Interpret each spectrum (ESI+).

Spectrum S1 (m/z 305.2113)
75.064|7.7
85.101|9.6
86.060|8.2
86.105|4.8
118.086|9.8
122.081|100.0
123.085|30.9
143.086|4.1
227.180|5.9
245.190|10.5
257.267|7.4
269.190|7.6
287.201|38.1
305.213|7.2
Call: Ion C19H29O3+, likely [M+H]+ of C19H28O3; structure open. Elutes at 9.0 min.

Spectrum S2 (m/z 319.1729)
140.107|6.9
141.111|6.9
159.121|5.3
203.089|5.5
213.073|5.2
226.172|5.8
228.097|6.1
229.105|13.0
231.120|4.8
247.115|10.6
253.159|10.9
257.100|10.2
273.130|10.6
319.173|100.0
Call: Losses from the precursor: C2H6O to 273.130. Small ions: 140.107 C8H14NO+. No confident formula. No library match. Elutes at 9.1 min.

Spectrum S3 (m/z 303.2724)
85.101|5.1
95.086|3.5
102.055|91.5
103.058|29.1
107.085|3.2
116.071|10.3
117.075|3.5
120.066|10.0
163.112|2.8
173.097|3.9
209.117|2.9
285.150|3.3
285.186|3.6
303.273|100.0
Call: Tentatively CCCCCCCCCCCCCNC(C(=O)O)C(C)O or a related isomer (C17H35NO3, [M+H]+). The selected precursor is its M+1 isotope peak. Confidence 0.50. Elutes at 9.1 min.

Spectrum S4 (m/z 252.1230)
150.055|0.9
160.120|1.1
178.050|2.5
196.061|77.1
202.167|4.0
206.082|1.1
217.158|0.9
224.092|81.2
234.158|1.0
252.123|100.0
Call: Likely CCOC(=O)c1cc(C(=O)OCC)c(C)nc1C (C13H17NO4, [M+H]+). Class: Pyridines and derivatives. Confidence 0.73. Elutes at 9.1 min.
Structure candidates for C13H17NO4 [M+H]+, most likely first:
CCOC(=O)c1cc(C(=O)OCC)c(C)nc1C, p=0.73
diethyl 2-ethylpyridine-3,5-dicarboxylate, CCOC(=O)c1cnc(CC)c(C(=O)OCC)c1, p=0.08
none of these, p=0.19
Fragment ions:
m/z 196.061 C9H10NO4+ (loss of C4H8)
m/z 224.092 C11H14NO4+ (loss of C2H4)
m/z 252.123 C13H18NO4+ precursor

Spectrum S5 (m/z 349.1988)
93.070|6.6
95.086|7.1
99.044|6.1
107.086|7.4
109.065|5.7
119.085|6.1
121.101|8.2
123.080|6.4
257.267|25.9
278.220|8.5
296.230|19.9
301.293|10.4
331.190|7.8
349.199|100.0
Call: Ion C18H30NaO5+, likely [M+Na]+ of C18H30O5; structure open. Another ion of the same compound would help confirm this. Confidence 0.79. Elutes at 9.1 min.
Fragment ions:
m/z 93.070 C7H9+
m/z 95.086 C7H11+
m/z 99.044 C5H7O2+
m/z 107.086 C8H11+
m/z 109.065 C7H9O+
m/z 119.085 C9H11+
m/z 121.101 C9H13+
m/z 123.080 C8H11O+
m/z 349.199 C18H30NaO5+ precursor

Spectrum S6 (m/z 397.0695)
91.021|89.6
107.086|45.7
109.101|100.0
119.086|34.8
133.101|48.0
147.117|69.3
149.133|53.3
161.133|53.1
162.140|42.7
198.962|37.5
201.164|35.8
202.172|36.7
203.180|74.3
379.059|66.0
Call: Losses from the precursor: H2O to 379.059. Small ions: 161.133 C12H17+, 149.133 C11H17+, 147.117 C11H15+, 133.101 C10H13+, 119.086 C9H11+, 109.101 C8H13+, 107.086 C8H11+. No confident formula. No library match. Elutes at 9.2 min.

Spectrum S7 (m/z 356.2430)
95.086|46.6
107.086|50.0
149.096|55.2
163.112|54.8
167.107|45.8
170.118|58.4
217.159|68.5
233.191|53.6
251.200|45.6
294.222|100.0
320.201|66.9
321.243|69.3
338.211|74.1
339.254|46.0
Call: Composition C19H34NO5+; not identified further. This scan alone may not settle the call. Confidence 0.96. Elutes at 9.2 min.
Fragment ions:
m/z 95.086 C7H11+
m/z 107.086 C8H11+
m/z 149.096 C10H13O+
m/z 163.112 C11H15O+
m/z 167.107 C10H15O2+
m/z 170.118 C9H16NO2+
m/z 233.191 C16H25O+
m/z 251.200 C16H27O2+

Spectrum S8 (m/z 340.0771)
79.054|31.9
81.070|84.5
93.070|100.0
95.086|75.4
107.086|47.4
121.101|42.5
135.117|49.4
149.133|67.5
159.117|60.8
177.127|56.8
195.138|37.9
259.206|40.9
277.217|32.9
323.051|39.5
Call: Losses from the precursor: NH3 to 323.051. Small ions: 135.117 C10H15+, 121.101 C9H13+, 107.086 C8H11+, 95.086 C7H11+, 93.070 C7H9+, 81.070 C6H9+, 79.054 C6H7+. Tentative formulas, best first: C16H19ClNO3S+ (79% of fragment height). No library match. Elutes at 9.2 min.

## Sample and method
Source given for the study: environmental samples
Acquired on: Q Exactive
Study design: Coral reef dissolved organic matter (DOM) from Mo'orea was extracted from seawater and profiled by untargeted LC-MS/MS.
Method: Q Exactive LC-MS/MS, PPL extract
Material: seawater DOM (PPL extract)
Setting: coral reef, Mo'orea
Project: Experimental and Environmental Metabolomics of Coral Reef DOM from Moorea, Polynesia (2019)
